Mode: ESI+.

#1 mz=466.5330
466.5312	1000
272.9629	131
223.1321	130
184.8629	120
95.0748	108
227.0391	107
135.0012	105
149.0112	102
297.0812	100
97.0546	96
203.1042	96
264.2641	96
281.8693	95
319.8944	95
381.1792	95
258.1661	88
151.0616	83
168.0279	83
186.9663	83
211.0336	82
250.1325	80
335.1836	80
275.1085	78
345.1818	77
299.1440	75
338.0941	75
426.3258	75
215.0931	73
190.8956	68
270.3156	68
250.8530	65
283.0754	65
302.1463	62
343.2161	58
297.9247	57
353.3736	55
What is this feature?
Best ion formula, uncertain: C32H68N+. This scan alone may not settle the call. RT 9.2 min.

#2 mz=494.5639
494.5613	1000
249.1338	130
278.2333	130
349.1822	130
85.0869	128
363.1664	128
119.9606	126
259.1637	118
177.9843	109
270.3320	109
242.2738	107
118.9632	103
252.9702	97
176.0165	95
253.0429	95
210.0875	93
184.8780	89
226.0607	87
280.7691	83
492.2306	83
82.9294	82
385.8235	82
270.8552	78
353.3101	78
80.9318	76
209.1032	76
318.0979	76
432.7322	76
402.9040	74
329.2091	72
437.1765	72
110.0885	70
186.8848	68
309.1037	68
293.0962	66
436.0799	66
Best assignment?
Best ion formula, uncertain: C34H72N+. This scan alone may not settle the call. Much of the strong signal is not assigned to this ion. RT 9.7 min.

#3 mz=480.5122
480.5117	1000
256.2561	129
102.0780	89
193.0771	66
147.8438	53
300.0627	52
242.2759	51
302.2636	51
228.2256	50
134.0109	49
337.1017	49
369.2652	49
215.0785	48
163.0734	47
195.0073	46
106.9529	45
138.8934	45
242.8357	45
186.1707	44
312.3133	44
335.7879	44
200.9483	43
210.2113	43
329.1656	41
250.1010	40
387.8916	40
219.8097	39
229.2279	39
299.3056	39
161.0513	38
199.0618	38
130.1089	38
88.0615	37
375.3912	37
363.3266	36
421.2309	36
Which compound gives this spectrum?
Best ion formula, uncertain: C32H66NO+. This scan alone may not settle the call. RT 9.8 min.

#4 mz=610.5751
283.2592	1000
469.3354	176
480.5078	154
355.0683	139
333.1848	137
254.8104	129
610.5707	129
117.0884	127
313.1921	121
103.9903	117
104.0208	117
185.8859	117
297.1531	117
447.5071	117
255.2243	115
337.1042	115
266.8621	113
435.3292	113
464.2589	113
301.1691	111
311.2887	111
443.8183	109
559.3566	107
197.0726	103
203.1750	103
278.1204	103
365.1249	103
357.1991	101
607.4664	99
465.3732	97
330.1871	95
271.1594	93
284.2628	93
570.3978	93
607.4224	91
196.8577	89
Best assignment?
Best ion formula, uncertain: C38H76NO4+. Much of the strong signal is not assigned to this ion. RT 9.8 min.

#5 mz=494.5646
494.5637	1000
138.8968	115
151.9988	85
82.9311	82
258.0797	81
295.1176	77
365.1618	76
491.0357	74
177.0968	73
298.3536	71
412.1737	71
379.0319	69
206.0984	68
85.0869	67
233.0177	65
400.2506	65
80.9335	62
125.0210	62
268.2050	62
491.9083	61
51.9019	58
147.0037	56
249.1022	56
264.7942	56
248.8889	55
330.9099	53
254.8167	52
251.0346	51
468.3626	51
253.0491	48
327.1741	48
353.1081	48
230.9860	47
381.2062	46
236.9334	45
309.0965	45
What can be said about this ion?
Best ion formula, uncertain: C34H72N+. RT 10.3 min.

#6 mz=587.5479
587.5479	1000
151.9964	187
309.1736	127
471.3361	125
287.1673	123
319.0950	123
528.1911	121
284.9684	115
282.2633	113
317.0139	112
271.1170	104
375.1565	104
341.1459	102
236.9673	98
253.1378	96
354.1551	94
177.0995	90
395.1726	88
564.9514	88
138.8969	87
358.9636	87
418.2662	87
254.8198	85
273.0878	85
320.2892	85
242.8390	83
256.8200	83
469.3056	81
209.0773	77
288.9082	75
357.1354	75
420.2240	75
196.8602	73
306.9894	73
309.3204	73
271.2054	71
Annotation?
Best ion formula, uncertain: C36H72N2NaO2+. Another ion of the same compound would help confirm this. RT 10.5 min.

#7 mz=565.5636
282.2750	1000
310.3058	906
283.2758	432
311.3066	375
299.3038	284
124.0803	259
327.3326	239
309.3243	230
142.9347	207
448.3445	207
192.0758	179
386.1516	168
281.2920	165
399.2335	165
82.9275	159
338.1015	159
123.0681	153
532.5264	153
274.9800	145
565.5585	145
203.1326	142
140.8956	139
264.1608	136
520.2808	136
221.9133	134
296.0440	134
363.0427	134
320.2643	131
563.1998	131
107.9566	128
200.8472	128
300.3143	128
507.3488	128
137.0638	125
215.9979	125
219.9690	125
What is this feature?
Ion formula C36H73N2O2+; adduct and structure open. This scan alone may not settle the call. Much of the strong signal is not assigned to this ion. RT 10.5 min.

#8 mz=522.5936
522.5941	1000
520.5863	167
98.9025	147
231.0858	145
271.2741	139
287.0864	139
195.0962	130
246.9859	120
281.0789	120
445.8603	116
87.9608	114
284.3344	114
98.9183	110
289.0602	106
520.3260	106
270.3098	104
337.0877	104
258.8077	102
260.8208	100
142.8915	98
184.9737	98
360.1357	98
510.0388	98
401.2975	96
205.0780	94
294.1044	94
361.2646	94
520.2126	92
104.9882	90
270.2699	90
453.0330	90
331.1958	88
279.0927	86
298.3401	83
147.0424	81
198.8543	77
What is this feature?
Best ion formula, uncertain: C36H76N+. This scan alone may not settle the call. Much of the strong signal is not assigned to this ion. RT 10.6 min.

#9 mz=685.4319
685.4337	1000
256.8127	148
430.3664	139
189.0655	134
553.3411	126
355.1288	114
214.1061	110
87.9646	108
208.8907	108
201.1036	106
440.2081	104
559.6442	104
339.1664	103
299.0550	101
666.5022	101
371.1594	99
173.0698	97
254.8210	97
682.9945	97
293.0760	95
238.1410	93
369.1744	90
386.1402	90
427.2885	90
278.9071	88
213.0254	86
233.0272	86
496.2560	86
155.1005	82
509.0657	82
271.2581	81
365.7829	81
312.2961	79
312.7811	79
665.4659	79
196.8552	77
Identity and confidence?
Best ion formula, uncertain: C42H63NaO4P+. Another ion of the same compound would help confirm this. RT 11.1 min.

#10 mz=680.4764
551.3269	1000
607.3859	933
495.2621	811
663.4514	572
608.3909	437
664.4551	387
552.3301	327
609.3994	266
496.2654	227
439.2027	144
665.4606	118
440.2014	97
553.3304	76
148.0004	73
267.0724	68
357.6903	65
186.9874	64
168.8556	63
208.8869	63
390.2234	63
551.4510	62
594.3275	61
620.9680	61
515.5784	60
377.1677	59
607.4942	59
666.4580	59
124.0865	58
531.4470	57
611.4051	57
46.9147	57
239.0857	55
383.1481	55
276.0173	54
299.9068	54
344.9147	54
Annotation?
Best ion formula, uncertain: C42H67NO4P+. Likely class: Organic phosphoric acids and derivatives. This scan alone may not settle the call. RT 11.1 min.
Peak formulas, by exact mass: m/z 239.0857 C19H11+; m/z 439.2027 C26H32O4P+; m/z 440.2014 C25H31NO4P+; m/z 495.2621 C30H40O4P+ (C12H27N lost); m/z 551.3269 C34H48O4P+ (C8H19N lost); m/z 663.4514 C42H64O4P+ (NH3 lost)

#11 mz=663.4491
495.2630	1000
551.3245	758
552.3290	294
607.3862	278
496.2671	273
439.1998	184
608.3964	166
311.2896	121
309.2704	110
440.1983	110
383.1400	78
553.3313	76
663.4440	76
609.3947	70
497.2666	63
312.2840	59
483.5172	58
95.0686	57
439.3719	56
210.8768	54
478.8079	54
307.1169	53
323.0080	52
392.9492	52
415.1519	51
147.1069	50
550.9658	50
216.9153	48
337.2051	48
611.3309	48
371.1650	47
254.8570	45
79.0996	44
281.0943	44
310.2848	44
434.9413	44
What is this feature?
[M+H]+ of C42H63O4P, probably Tris(2,4-di-tert-butylphenyl)phosphate, CC(C)(C)c1ccc(OP(=O)(Oc2ccc(C(C)(C)C)cc2C(C)(C)C)Oc2ccc(C(C)(C)C)cc2C(C)(C)C)c(C(C)(C)C)c1. Likely class: Organic phosphoric acids and derivatives. RT 11.1 min.
Peak formulas, by exact mass: m/z 383.1400 C22H24O4P+; m/z 439.1998 C26H32O4P+; m/z 495.2630 C30H40O4P+ (C12H24 lost); m/z 551.3245 C34H48O4P+ (C8H16 lost); m/z 607.3862 C38H56O4P+ (C4H8 lost)
Chance of each structure for C42H63O4P [M+H]+: Tris(2,4-di-tert-butylphenyl)phosphate, CC(C)(C)c1ccc(OP(=O)(Oc2ccc(C(C)(C)C)cc2C(C)(C)C)Oc2ccc(C(C)(C)C)cc2C(C)(C)C)c(C(C)(C)C)c1 (80%); other (20%)

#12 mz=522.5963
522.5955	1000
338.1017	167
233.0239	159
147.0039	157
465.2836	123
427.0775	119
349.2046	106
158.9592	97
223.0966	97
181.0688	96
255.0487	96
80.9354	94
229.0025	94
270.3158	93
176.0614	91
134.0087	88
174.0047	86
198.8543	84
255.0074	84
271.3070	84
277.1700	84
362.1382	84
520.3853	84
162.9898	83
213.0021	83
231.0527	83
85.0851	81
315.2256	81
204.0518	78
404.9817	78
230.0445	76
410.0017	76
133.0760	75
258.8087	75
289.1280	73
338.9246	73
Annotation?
Best ion formula, uncertain: C36H76N+. RT 11.7 min.

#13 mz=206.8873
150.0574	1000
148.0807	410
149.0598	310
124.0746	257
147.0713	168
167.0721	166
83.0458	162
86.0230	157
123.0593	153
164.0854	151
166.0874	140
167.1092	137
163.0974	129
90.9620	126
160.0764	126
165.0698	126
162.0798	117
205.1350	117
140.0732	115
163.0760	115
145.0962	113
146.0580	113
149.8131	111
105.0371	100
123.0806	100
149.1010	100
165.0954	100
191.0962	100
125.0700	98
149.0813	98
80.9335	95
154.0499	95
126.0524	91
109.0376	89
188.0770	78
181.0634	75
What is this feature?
No confident formula. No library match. RT 12.1 min.

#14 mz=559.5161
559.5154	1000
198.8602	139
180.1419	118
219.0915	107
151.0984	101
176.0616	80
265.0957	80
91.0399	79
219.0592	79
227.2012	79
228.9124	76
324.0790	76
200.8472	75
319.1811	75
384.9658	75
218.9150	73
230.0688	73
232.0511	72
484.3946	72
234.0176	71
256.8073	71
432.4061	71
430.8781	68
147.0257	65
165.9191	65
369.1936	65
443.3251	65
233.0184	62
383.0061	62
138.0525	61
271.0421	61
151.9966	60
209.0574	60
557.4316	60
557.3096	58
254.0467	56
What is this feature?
Best ion formula, uncertain: C34H68N2NaO2+. Another ion of the same compound would help confirm this. RT 12.1 min.

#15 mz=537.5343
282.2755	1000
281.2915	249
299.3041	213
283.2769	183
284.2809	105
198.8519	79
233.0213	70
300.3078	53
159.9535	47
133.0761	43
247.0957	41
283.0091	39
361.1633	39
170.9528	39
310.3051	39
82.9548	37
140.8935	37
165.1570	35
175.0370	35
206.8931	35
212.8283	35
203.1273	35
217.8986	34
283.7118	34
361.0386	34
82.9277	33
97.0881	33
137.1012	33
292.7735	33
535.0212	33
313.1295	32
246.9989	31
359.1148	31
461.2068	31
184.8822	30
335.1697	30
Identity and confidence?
Best ion formula, uncertain: C34H69N2O2+. This scan alone may not settle the call. Much of the strong signal is not assigned to this ion. RT 12.2 min.

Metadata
Species: Porites
Acquired on: maXis
Study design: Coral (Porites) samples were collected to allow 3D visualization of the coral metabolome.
Material: coral tissue
Project: 3D Coral Metabolomics
